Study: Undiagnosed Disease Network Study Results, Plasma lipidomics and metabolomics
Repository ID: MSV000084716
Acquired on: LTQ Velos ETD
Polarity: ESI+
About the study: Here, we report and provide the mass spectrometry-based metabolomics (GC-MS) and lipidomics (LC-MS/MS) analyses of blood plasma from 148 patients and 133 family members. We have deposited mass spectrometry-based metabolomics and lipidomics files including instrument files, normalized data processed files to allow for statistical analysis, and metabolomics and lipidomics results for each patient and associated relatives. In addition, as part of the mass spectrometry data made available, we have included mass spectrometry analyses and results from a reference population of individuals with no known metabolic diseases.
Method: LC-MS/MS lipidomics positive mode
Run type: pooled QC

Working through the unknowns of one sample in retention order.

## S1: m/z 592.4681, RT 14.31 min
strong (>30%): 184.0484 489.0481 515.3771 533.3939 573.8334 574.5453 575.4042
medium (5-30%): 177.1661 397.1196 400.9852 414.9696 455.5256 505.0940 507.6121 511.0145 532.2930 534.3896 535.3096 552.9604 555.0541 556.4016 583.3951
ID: Composition C32H67NO6P+; not identified further. A better scan would help confirm this. Some main peaks are unassigned, so the spectrum may be mixed.

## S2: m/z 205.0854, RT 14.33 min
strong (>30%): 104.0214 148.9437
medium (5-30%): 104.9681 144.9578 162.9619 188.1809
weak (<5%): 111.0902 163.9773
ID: Composition C12H13O3+; not identified further. A better scan would help confirm this. Some main peaks are unassigned, so the spectrum may be mixed.

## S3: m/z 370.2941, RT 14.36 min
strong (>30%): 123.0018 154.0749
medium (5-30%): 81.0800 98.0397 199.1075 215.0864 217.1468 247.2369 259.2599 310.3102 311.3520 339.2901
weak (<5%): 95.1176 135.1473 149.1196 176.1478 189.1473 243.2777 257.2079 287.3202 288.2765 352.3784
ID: Tentative composition C21H40NO4+. A better scan would help confirm this. Some main peaks are unassigned, so the spectrum may be mixed.

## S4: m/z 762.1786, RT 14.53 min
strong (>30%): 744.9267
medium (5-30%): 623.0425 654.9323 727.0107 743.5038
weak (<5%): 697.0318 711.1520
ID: Reads as siloxane background ion. A better scan would help confirm this. (p = 0.93)

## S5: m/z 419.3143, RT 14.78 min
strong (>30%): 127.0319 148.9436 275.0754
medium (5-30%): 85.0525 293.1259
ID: Composition C26H43O4+; not identified further. A better scan would help confirm this. Some main peaks are unassigned, so the spectrum may be mixed.

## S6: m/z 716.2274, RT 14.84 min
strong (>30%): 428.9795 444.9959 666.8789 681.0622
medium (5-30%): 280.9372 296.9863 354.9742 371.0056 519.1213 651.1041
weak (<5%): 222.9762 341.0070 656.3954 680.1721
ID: Reads as siloxane background ion. A better scan would help confirm this. (p = 0.93)

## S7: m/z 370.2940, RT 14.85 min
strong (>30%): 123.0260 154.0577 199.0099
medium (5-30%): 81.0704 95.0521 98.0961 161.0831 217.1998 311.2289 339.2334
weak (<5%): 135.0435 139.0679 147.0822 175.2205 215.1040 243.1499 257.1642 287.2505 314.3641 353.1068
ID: Assigned ions: 135.0435 C8H7O2+, 98.0961 C6H12N+, 81.0704 C6H9+. Tentative composition C21H40NO4+.

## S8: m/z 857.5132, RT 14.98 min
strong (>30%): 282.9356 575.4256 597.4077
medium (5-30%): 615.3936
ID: Tentative composition C43H79NaO13P+. A better scan would help confirm this. Some main peaks are unassigned, so the spectrum may be mixed.
